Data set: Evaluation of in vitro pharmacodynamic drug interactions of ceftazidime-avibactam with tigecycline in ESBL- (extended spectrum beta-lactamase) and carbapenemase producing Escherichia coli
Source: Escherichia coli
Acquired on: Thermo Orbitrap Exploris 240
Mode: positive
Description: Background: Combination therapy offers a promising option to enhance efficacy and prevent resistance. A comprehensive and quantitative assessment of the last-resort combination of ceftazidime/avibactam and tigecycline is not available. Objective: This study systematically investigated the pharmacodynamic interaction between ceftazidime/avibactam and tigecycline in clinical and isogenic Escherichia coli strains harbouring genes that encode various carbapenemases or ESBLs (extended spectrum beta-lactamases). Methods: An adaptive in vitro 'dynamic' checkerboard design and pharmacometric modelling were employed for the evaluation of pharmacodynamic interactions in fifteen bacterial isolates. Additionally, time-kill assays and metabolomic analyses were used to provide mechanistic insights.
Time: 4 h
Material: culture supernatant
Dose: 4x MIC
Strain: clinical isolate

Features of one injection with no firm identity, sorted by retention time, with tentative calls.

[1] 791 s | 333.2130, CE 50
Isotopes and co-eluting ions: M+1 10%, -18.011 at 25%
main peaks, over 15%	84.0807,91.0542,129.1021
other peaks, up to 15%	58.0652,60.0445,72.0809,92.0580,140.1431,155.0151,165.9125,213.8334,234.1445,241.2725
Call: [M+H]+ of C14H28N4O5; a weak lead is Ser-Lys-Val, CC(C)C(NC(=O)C(CCCCN)NC(=O)C(N)CO)C(=O)O or something close to it. Likely class: Polypeptides. Confidence 0.57.
Peak formulas, by exact mass: 58.0652: C3H8N+; 60.0445: C2H6NO+; 72.0809: C4H10N+; 84.0807: C5H10N+; 91.0542: C7H7+; 129.1021: C6H13N2O+; 140.1431: C9H18N+; 234.1445: C9H20N3O4+ (loss of C5H9NO)
Structure candidates for C14H28N4O5 [M+H]+, most likely first: Ser-Lys-Val, CC(C)C(NC(=O)C(CCCCN)NC(=O)C(N)CO)C(=O)O (57%); other (43%)

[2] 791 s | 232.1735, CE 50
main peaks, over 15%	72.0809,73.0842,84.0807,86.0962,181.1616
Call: [M+H]+ of C11H22N2O3; a weak lead is ValylIsoleucine, CCC(C)C(NC(=O)C(N)C(C)C)C(=O)O or something close to it. Likely class: Carboxylic acids and derivatives. The selected precursor is its M+1 isotope peak. Confidence 0.51.

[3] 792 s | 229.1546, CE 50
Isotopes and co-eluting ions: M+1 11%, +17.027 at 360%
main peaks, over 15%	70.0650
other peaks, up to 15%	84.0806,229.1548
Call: Ion C11H21N2O3+, likely [M+H]+ of C11H20N2O3; structure open. Confidence 0.72.
Peak formulas, by exact mass: 70.0650: C4H8N+; 84.0806: C5H10N+; 229.1548: C11H21N2O3+ (precursor)
Structure candidates for C11H20N2O3 [M+H]+, most likely first: Pro-ile, CCC(C)C(NC(=O)C1CCCN1)C(=O)O (10%); other (90%)

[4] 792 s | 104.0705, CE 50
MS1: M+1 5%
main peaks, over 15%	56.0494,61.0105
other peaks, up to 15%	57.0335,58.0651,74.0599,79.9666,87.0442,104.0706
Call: Ion C4H10NO2+, likely [M+H]+ of C4H9NO2; structure open. Confidence 0.86.
Peak formulas, by exact mass: 56.0494: C3H6N+ (loss of CH4O2); 57.0335: C3H5O+ (loss of CH5NO); 58.0651: C3H8N+ (loss of CH2O2); 87.0442: C4H7O2+ (loss of NH3); 104.0706: C4H10NO2+ (precursor)
Structure candidates for C4H9NO2 [M+H]+, most likely first: (3-aminooxetan-3-yl)methanol, NC1(CO)COC1 (11%); other (89%)

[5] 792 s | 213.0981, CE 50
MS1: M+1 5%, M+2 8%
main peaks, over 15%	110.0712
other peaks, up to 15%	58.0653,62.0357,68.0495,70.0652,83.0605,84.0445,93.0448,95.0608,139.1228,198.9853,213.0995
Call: [M+H]+ of C8H12N4O3; a weak lead is Histidylglycine, NC(Cc1c[nH]cn1)C(=O)NCC(=O)O or something close to it. Likely class: Carboxylic acids and derivatives. Confidence 0.69.
Peak formulas, by exact mass: 70.0652: C4H8N+; 83.0605: C4H7N2+; 93.0448: C5H5N2+; 110.0712: C5H8N3+; 213.0995: C8H13N4O3+ (precursor)
Structure candidates for C8H12N4O3 [M+H]+, most likely first: Histidylglycine, NC(Cc1c[nH]cn1)C(=O)NCC(=O)O (69%); other (31%)

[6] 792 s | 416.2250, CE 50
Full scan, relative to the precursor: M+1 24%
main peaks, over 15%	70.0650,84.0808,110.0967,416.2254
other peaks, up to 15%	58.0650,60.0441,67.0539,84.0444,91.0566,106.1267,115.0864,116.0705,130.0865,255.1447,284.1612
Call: Ion C16H30N7O6+, likely [M+H]+ of C16H29N7O6; structure open. Likely class: Polypeptides. This scan alone may not settle the call. Confidence 0.83.
Peak formulas, by exact mass: 58.0650: C3H8N+; 60.0441: C2H6NO+; 67.0539: C5H7+; 70.0650: C4H8N+; 84.0444: C4H6NO+; 84.0808: C5H10N+; 110.0967: C7H12N+; 115.0864: C5H11N2O+; 116.0705: C5H10NO2+; 130.0865: C6H12NO2+; 255.1447: C11H19N4O3+; 416.2254: C16H30N7O6+ (precursor)

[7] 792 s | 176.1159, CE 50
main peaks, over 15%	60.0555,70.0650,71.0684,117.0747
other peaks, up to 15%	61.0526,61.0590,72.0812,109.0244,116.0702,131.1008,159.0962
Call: By mass alone: 116.0702 C5H10NO2+, 70.0650 C4H8N+. The spectrum may be mixed.

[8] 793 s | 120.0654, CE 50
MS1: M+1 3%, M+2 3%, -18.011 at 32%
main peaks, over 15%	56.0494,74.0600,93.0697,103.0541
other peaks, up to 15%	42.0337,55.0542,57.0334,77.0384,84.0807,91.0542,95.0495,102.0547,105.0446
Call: The ion is C4H10NO3+.

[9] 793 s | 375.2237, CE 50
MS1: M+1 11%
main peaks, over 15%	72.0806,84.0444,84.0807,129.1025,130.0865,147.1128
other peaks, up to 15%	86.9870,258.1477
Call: [M+H]+ of C16H30N4O6; a weak lead is glutamylvalyllysine, CC(C)C(NC(=O)C(N)CCC(=O)O)C(=O)NC(CCCCN)C(=O)O or something close to it. Likely class: Polypeptides. Confidence 0.52.
Peak formulas, by exact mass: 72.0806: C4H10N+; 84.0444: C4H6NO+; 84.0807: C5H10N+; 129.1025: C6H13N2O+; 130.0865: C6H12NO2+; 147.1128: C6H15N2O2+; 258.1477: C14H18N4O+•
Structure candidates for C16H30N4O6 [M+H]+, most likely first: glutamylvalyllysine, CC(C)C(NC(=O)C(N)CCC(=O)O)C(=O)NC(CCCCN)C(=O)O (34%); other (66%)

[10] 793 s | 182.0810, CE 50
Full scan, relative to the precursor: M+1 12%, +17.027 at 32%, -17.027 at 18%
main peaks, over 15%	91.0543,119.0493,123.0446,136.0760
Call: [M+H]+ of C9H11NO3; a weak lead is Tyrosine, NC(Cc1ccc(O)cc1)C(=O)O or something close to it. Confidence 0.53.
Peak formulas, by exact mass: 91.0543: C7H7+ (loss of C2H5NO3); 119.0493: C8H7O+ (loss of CH5NO2); 123.0446: C7H7O2+ (loss of C2H5NO); 136.0760: C8H10NO+ (loss of CH2O2)
Structure candidates for C9H11NO3 [M+H]+, most likely first: Tyrosine, NC(Cc1ccc(O)cc1)C(=O)O (43%); o-Tyrosine, NC(Cc1ccccc1O)C(=O)O (4%); 3-Hydroxyphenylalanine, NC(Cc1cccc(O)c1)C(=O)O (3%); other (50%)

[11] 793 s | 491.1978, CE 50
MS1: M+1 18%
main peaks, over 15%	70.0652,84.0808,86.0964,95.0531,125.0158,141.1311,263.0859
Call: The ion is C19H31N4O11+. Likely class: Polypeptides. This scan alone may not settle the call. Confidence 0.97.
Peak formulas, by exact mass: 70.0652: C4H8N+; 84.0808: C5H10N+; 86.0964: C5H12N+

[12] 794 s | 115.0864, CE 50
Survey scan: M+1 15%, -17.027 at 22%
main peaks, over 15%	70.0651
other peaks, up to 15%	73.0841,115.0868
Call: Ion C5H11N2O+, likely [M+H]+ of C5H10N2O; structure open. Likely class: Carboxylic acids and derivatives. This scan alone may not settle the call. Confidence 0.78.
Peak formulas, by exact mass: 70.0651: C4H8N+ (loss of CH3NO); 115.0868: C5H11N2O+ (precursor)
Structure candidates for C5H10N2O [M+H]+, most likely first: prolinamide, NC(=O)C1CCCN1 (29%); 3-aminopiperidin-2-one, NC1CCCNC1=O (3%); other (68%)

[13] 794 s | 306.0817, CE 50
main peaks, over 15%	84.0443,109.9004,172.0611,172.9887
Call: Ion C11H16NO9+, likely [M+H]+ of C11H15NO9; structure open. This scan alone may not settle the call. Confidence 0.71.
Peak formulas, by exact mass: 84.0443: C4H6NO+; 172.0611: C7H10NO4+

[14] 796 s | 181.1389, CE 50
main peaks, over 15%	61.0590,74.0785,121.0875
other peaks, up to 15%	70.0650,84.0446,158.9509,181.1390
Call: Not annotated.

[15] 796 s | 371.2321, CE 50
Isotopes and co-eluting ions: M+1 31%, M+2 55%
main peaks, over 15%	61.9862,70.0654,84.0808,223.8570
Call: Best ion formula, uncertain: C22H31N2O3+. This scan alone may not settle the call. Confidence 0.70.
Peak formulas, by exact mass: 70.0654: C4H8N+; 84.0808: C5H10N+

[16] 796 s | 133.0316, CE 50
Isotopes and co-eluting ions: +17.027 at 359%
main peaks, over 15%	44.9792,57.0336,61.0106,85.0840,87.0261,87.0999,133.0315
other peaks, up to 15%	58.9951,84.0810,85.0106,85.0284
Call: Ion C5H9O2S+, likely [M+H]+ of C5H8O2S; structure open. Confidence 0.72.
Peak formulas, by exact mass: 44.9792: CHS+ (loss of C4H8O2); 57.0336: C3H5O+ (loss of C2H4OS); 58.9951: C2H3S+ (loss of C3H6O2); 61.0106: C2H5S+ (loss of C3H4O2); 85.0106: C4H5S+ (loss of CH4O2); 85.0284: C4H5O2+ (loss of CH4S); 87.0261: C4H7S+ (loss of CH2O2); 133.0315: C5H9O2S+ (precursor)
Structure candidates for C5H8O2S [M+H]+, most likely first: 3-methylsulfanyloxolan-2-one, CSC1CCOC1=O (19%); other (81%)
